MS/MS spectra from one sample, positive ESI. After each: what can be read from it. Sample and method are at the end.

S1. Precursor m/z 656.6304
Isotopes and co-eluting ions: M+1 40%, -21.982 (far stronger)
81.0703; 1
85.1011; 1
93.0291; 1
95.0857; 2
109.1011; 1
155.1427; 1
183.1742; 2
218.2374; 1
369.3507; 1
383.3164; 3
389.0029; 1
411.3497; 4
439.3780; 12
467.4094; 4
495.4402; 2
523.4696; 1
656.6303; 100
The ion is C42H83NNaO2+. This ion alone may not settle the call. tR 915 s. Energy setting: 25.

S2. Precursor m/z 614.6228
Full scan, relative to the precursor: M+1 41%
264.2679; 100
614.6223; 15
Probably Cer 42:1;O2, C42H83NO3, as [M+H-2H2O]+. This scan alone may not settle the call. Estimated probability 0.82. tR 918 s. Energy setting: 25.
Peak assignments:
  614.6223 = C42H80NO+ precursor
  264.2679 = C18H34N+

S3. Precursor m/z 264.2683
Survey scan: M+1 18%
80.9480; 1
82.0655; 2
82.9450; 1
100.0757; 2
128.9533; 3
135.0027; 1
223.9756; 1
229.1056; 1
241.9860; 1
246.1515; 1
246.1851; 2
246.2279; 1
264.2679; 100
Best ion formula, uncertain: C18H34N+. This ion alone may not settle the call. tR 917 s. Energy setting: 25.

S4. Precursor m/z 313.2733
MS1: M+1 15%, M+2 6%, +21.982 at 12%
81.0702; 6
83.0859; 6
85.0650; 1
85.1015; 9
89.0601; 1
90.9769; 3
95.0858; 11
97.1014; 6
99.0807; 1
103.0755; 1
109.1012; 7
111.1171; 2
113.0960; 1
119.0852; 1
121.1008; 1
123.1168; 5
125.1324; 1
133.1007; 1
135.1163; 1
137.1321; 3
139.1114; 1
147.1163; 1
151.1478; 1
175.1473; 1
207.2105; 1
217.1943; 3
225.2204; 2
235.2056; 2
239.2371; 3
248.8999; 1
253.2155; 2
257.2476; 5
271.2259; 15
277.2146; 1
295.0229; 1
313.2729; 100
The ion is C19H37O3+. Possibly formed in the source. Estimated probability 1.00. tR 918 s. Energy setting: 25.
Peak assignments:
  313.2729 = C19H37O3+ precursor
  257.2476 = C16H33O2+ (C3H4O lost)
  253.2155 = C16H29O2+ (C3H8O lost)
  239.2371 = C16H31O+ (C3H6O2 lost)
  235.2056 = C16H27O+ (C3H10O2 lost)
  207.2105 = C15H27+
  151.1478 = C11H19+
  147.1163 = C11H15+
  139.1114 = C9H15O+
  137.1321 = C10H17+
  135.1163 = C10H15+
  133.1007 = C10H13+
  125.1324 = C9H17+
  123.1168 = C9H15+
  121.1008 = C9H13+
  119.0852 = C9H11+
  113.0960 = C7H13O+
  111.1171 = C8H15+
  109.1012 = C8H13+
  103.0755 = C5H11O2+
  99.0807 = C6H11O+
  97.1014 = C7H13+
  95.0858 = C7H11+
  85.1015 = C6H13+
  85.0650 = C5H9O+
  83.0859 = C6H11+
  81.0702 = C6H9+

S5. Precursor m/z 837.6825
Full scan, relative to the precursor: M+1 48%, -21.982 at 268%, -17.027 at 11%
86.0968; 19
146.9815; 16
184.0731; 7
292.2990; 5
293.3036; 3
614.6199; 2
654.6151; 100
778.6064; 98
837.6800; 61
Probably SM 42:1;O2, C47H95N2O6P, as [M+Na]+. Estimated probability 0.84. tR 918 s. Energy setting: 25.
Peak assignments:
  837.6800 = C47H95N2NaO6P+ precursor
  654.6151 = C42H81NNaO2+
  146.9815 = C2H5NaO4P+
  86.0968 = C5H12N+

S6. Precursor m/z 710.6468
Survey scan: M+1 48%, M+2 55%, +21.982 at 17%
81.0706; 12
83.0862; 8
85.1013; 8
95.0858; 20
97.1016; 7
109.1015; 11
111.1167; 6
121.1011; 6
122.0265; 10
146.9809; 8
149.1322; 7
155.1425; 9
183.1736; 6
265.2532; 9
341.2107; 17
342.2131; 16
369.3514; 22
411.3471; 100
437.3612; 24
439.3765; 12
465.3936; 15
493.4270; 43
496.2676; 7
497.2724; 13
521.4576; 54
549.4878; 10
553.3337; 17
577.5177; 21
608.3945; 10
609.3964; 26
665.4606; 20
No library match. No confident formula. Small ions: 149.1322 C11H17+, 121.1011 C9H13+, 111.1167 C8H15+, 109.1015 C8H13+, 97.1016 C7H13+, 95.0858 C7H11+, 85.1013 C6H13+. tR 917 s. Energy setting: 25.

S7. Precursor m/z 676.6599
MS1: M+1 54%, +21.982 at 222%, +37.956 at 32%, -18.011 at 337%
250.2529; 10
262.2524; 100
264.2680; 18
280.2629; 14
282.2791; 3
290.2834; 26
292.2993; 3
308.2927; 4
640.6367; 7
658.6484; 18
A weak lead: Cer 44:2;O2, C44H85NO3, [M+H]+. Estimated probability 0.67. tR 914 s. Energy setting: 25.
Peak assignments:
  658.6484 = C44H84NO2+ (H2O lost)
  280.2629 = C18H34NO+
  264.2680 = C18H34N+
  262.2524 = C18H32N+
  250.2529 = C17H32N+

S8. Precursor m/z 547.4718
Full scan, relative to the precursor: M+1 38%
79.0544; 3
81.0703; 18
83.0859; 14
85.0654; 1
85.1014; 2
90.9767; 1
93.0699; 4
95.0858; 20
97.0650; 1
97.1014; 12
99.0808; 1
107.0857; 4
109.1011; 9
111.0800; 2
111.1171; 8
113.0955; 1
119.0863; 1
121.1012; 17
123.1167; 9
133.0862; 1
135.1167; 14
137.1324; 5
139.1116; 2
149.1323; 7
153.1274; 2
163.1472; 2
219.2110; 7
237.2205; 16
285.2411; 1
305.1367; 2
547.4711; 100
Best ion formula, uncertain: C35H63O4+. tR 919 s. Energy setting: 25.
Peak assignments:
  547.4711 = C35H63O4+ precursor
  219.2110 = C16H27+
  153.1274 = C10H17O+
  149.1323 = C11H17+
  139.1116 = C9H15O+
  137.1324 = C10H17+
  135.1167 = C10H15+
  123.1167 = C9H15+
  121.1012 = C9H13+
  119.0863 = C9H11+
  113.0955 = C7H13O+
  111.1171 = C8H15+
  111.0800 = C7H11O+
  109.1011 = C8H13+
  107.0857 = C8H11+
  99.0808 = C6H11O+
  97.1014 = C7H13+
  97.0650 = C6H9O+
  95.0858 = C7H11+
  93.0699 = C7H9+
  85.1014 = C6H13+
  85.0654 = C5H9O+
  83.0859 = C6H11+
  81.0703 = C6H9+
  79.0544 = C6H7+

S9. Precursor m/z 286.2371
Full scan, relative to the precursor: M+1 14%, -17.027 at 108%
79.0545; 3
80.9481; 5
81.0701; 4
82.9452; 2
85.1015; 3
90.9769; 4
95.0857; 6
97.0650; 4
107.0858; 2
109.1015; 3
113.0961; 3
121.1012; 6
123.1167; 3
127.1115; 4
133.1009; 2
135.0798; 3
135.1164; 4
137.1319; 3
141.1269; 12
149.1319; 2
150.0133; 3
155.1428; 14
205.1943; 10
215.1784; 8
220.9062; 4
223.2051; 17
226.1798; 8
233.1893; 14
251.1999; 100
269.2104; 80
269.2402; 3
Ion C16H32NO3+, likely [M+NH4]+ of C16H28O3; structure open. Estimated probability 0.84. tR 913 s. Energy setting: 25.
Peak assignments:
  269.2104 = C16H29O3+ (NH3 lost)
  251.1999 = C16H27O2+ (H2O + NH3 lost)
  233.1893 = C16H25O+ (2 H2O + NH3 lost)
  226.1798 = C13H24NO2+ (C3H8O lost)
  223.2051 = C15H27O+ (CH5NO2 lost)
  205.1943 = C15H25+ (CH7NO3 lost)
  155.1428 = C10H19O+
  141.1269 = C9H17O+
  135.1164 = C10H15+
  127.1115 = C8H15O+
  121.1012 = C9H13+
  95.0857 = C7H11+

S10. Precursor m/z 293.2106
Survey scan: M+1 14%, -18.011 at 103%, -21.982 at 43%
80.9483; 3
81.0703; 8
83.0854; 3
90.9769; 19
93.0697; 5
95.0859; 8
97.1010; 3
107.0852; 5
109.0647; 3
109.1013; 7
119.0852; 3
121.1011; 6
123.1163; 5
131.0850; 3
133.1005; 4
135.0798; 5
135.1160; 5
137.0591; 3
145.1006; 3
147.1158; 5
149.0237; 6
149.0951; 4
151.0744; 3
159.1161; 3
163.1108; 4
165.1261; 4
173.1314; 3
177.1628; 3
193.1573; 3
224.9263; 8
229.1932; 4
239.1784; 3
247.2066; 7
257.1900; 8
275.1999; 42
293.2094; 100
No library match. No confident formula. Losses from the precursor: H2O to 275.1999, 2 H2O to 257.1900, CH2O2 to 247.2066. Small ions: 121.1011 C9H13+, 119.0852 C9H11+, 109.1013 C8H13+, 109.0647 C7H9O+, 107.0852 C8H11+, 97.1010 C7H13+, 95.0859 C7H11+, 93.0697 C7H9+, 83.0854 C6H11+, 81.0703 C6H9+. tR 919 s. Energy setting: 25.

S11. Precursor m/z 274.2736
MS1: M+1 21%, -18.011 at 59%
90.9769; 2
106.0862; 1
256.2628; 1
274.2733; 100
The ion is C16H36NO2+. Estimated probability 0.94. tR 920 s. Energy setting: 25.
Peak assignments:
  274.2733 = C16H36NO2+ precursor
  256.2628 = C16H34NO+ (H2O lost)
  106.0862 = C4H12NO2+
Candidates, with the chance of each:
  30% Palmitic acid, CCCCCCCCCCCCCCCC(=O)O as [M+NH4]+
  6% Lauryldiethanolamine, CCCCCCCCCCCCN(CCO)CCO as [M+H]+
  64% none of these

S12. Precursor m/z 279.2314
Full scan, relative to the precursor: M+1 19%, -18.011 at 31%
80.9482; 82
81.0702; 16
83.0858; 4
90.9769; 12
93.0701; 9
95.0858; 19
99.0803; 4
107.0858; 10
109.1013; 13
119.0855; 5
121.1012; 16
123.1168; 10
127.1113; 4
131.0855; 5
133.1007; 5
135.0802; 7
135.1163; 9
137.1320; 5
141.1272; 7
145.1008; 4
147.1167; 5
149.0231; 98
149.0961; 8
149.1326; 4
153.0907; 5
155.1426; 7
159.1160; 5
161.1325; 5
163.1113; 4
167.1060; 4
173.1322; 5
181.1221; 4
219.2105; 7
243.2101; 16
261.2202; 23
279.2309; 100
The ion is C18H31O2+. tR 915 s. Energy setting: 25.

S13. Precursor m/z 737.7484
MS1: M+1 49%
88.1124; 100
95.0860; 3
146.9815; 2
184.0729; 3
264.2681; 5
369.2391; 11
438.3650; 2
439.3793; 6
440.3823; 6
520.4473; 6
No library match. Ranked ion formulas (unconfirmed): C47H97N2O3+, score 0.62. If right, neutral C47H96N2O3, [M+H]+. Under C47H97N2O3+: main product ions: 264.2681 C18H34N+, 88.1124 C5H14N+. tR 913 s. Energy setting: 25.

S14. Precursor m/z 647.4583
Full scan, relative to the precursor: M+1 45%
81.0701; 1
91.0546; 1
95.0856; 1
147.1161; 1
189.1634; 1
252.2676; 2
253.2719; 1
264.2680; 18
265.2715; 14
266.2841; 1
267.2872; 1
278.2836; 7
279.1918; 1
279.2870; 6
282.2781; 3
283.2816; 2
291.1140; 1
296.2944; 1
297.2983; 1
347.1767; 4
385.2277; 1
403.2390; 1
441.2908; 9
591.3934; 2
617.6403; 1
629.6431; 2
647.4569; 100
The ion is C42H64O3P+. This scan alone may not settle the call. tR 919 s. Energy setting: 25.

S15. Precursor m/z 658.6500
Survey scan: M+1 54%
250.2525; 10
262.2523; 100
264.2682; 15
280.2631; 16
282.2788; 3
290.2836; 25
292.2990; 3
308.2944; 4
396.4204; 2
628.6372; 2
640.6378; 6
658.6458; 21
Probably Cer 44:2;O2, C44H85NO3, as [M+H-H2O]+. Estimated probability 0.70. tR 914 s. Energy setting: 25.
Peak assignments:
  658.6458 = C44H84NO2+ precursor
  640.6378 = C44H82NO+ (H2O lost)
  290.2836 = C20H36N+
  280.2631 = C18H34NO+
  264.2682 = C18H34N+
  262.2523 = C18H32N+
  250.2525 = C17H32N+

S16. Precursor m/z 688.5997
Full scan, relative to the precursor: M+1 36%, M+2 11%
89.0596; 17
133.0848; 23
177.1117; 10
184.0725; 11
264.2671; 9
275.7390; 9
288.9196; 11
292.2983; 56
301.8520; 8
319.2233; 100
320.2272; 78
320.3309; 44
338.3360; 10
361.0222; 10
The ion is C42H83KNO3+. This ion alone may not settle the call. tR 918 s. Energy setting: 25.

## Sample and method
Source: Homo sapiens
MS platform: ABI Sciex 6600 TripleTOF
Genotype: wild type
Strain: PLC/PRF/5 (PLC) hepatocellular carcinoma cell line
Material: Cultured cells
Sample: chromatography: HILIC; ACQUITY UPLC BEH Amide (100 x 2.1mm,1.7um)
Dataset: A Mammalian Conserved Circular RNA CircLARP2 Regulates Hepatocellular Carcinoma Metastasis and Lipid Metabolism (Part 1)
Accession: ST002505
